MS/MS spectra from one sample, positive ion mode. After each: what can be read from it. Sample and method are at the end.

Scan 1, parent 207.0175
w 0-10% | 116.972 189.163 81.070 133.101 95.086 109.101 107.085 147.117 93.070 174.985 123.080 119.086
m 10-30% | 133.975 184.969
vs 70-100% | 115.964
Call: Likely inorganic or metal-containing ion. This scan alone may not settle the call. Retention time: 324 s.

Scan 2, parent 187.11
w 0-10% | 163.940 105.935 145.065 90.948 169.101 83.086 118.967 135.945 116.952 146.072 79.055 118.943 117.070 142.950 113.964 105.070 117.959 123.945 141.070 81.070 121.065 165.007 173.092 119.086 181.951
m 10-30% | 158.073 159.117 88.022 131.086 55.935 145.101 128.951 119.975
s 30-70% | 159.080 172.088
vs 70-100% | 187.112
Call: Low-mass fragments fit 169.101 C13H13+, 159.117 C12H15+, 159.080 C11H11O+, 145.101 C11H13+, 145.065 C10H9O+, 131.086 C10H11+, 117.070 C9H9+, 105.070 C8H9+, 83.086 C6H11+, 79.055 C6H7+. Retention time: 324 s.

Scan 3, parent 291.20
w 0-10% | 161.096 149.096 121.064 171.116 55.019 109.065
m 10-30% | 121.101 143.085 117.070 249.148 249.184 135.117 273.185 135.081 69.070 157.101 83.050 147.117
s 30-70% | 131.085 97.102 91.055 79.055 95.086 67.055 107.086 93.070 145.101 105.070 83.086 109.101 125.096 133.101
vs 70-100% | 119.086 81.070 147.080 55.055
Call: Low-mass fragments fit 97.102 C7H13+, 91.055 C7H7+, 83.086 C6H11+, 83.050 C5H7O+, 81.070 C6H9+, 79.055 C6H7+, 69.070 C5H9+. Retention time: 325 s.

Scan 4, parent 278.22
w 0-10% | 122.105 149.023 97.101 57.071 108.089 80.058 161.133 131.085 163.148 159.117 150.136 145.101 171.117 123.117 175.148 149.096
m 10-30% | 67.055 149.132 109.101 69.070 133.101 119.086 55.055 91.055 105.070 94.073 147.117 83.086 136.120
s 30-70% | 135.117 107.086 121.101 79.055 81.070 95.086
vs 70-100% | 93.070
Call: Best ion formula, uncertain: C18H29O2+. What was isolated is the M+1 isotope of that ion. Retention time: 325 s.

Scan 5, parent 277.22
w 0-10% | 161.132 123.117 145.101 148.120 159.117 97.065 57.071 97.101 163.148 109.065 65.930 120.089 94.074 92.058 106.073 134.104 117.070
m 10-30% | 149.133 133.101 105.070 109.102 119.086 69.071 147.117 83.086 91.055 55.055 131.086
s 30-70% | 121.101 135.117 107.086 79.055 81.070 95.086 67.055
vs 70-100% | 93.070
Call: Not annotated. Retention time: 328 s.

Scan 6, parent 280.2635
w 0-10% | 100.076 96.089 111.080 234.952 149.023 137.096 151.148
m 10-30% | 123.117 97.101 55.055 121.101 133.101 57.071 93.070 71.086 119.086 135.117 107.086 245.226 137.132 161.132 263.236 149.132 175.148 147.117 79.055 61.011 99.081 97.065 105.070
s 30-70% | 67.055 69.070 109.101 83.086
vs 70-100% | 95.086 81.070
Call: Low-mass fragments fit 149.132 C11H17+, 137.132 C10H17+, 137.096 C9H13O+, 135.117 C10H15+, 123.117 C9H15+, 111.080 C7H11O+, 109.101 C8H13+, 107.086 C8H11+, 100.076 C5H10NO+, 99.081 C6H11O+, 97.101 C7H13+, 97.065 C6H9O+, 95.086 C7H11+, 93.070 C7H9+, 83.086 C6H11+, 81.070 C6H9+, 79.055 C6H7+, 71.086 C5H11+, 69.070 C5H9+, 67.055 C5H7+. Retention time: 329 s.

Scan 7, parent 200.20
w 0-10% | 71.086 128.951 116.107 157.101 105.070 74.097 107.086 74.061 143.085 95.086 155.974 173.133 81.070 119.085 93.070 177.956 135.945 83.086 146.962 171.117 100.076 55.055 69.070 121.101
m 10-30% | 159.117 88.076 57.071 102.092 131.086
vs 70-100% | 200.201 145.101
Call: Low-mass fragments fit 116.107 C6H14NO+, 102.092 C5H12NO+, 88.076 C4H10NO+, 74.097 C4H12N+, 71.086 C5H11+. Retention time: 330 s.

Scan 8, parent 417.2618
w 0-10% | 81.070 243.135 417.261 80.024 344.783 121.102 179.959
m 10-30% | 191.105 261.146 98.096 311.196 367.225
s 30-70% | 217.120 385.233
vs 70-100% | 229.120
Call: Low-mass fragments fit 98.096 C6H12N+, 81.070 C6H9+. Retention time: 330 s.

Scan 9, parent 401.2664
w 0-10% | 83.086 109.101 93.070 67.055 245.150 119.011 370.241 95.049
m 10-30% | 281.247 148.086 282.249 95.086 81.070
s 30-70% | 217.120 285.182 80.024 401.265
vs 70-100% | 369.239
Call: Low-mass fragments fit 109.101 C8H13+, 95.086 C7H11+, 93.070 C7H9+, 83.086 C6H11+, 81.070 C6H9+, 67.055 C5H7+. Retention time: 331 s.

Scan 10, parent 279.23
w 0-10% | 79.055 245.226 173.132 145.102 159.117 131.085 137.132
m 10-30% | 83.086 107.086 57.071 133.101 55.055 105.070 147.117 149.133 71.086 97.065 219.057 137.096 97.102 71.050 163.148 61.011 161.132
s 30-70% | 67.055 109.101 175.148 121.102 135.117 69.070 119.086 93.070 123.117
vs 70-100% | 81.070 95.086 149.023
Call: Low-mass fragments fit 163.148 C12H19+, 161.132 C12H17+, 149.133 C11H17+, 147.117 C11H15+, 137.132 C10H17+, 137.096 C9H13O+, 135.117 C10H15+, 123.117 C9H15+, 109.101 C8H13+, 97.102 C7H13+, 83.086 C6H11+, 79.055 C6H7+, 71.086 C5H11+, 69.070 C5H9+, 67.055 C5H7+. Retention time: 331 s.

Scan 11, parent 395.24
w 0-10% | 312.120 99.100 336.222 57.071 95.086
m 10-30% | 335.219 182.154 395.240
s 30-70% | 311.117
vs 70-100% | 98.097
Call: Low-mass fragments fit 98.097 C6H12N+. Retention time: 335 s.

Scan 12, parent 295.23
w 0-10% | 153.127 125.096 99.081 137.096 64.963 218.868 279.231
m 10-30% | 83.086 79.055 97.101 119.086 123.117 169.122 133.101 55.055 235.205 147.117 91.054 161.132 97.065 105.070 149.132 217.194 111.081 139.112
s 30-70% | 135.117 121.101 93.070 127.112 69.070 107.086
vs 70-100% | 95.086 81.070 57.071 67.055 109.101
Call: Low-mass fragments fit 95.086 C7H11+, 93.070 C7H9+, 91.054 C7H7+, 83.086 C6H11+, 81.070 C6H9+, 79.055 C6H7+, 69.070 C5H9+, 67.055 C5H7+, 55.055 C4H7+. Retention time: 335 s.

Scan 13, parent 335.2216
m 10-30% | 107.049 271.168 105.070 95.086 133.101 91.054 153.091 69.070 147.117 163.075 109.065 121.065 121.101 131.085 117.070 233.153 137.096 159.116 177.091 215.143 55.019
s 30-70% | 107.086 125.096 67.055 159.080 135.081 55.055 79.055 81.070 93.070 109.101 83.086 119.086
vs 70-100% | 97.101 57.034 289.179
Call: Low-mass fragments fit 147.117 C11H15+, 137.096 C9H13O+, 135.081 C9H11O+, 131.085 C10H11+, 125.096 C8H13O+, 121.065 C8H9O+, 119.086 C9H11+, 117.070 C9H9+, 109.101 C8H13+, 109.065 C7H9O+, 107.086 C8H11+, 107.049 C7H7O+, 105.070 C8H9+, 97.101 C7H13+, 95.086 C7H11+, 93.070 C7H9+, 91.054 C7H7+, 83.086 C6H11+, 81.070 C6H9+, 79.055 C6H7+, 69.070 C5H9+, 67.055 C5H7+. Retention time: 336 s.

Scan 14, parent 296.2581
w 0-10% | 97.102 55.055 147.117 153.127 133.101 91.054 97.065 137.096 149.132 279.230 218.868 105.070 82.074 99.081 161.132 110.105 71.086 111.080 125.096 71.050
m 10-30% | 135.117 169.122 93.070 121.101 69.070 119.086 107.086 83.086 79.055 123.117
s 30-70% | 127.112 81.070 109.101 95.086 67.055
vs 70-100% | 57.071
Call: Low-mass fragments fit 169.122 C10H17O2+, 135.117 C10H15+, 127.112 C8H15O+, 123.117 C9H15+, 109.101 C8H13+, 107.086 C8H11+, 97.102 C7H13+, 97.065 C6H9O+, 95.086 C7H11+, 93.070 C7H9+, 91.054 C7H7+, 83.086 C6H11+, 81.070 C6H9+, 79.055 C6H7+, 69.070 C5H9+, 67.055 C5H7+. Retention time: 336 s.

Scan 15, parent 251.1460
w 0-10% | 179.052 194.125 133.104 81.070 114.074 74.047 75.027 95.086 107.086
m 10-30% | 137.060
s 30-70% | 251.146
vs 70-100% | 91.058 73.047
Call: Likely metal adduct ion. Retention time: 336 s.

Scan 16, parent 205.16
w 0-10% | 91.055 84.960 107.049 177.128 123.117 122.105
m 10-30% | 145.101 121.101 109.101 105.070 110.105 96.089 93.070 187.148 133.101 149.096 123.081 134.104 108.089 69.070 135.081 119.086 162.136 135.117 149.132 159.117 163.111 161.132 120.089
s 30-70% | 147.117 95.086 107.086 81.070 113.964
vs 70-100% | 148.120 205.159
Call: Low-mass fragments fit 159.117 C12H15+, 149.132 C11H17+, 147.117 C11H15+, 145.101 C11H13+, 135.117 C10H15+, 135.081 C9H11O+, 123.117 C9H15+, 123.081 C8H11O+, 119.086 C9H11+, 109.101 C8H13+, 107.086 C8H11+, 107.049 C7H7O+, 105.070 C8H9+, 95.086 C7H11+, 93.070 C7H9+, 91.055 C7H7+, 81.070 C6H9+, 69.070 C5H9+. Retention time: 337 s.

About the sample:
Species: Euphorbiaceae
Instrument: Q-Exactive Plus
Preparation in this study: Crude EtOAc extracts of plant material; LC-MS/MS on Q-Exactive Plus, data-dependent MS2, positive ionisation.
Extract: ethyl acetate
Material: plant crude extract
Method: Q-Exactive Plus, ddMS2, positive mode
Setting: New Caledonia
Study: New Caledonian Euphorbiaceae part2
MassIVE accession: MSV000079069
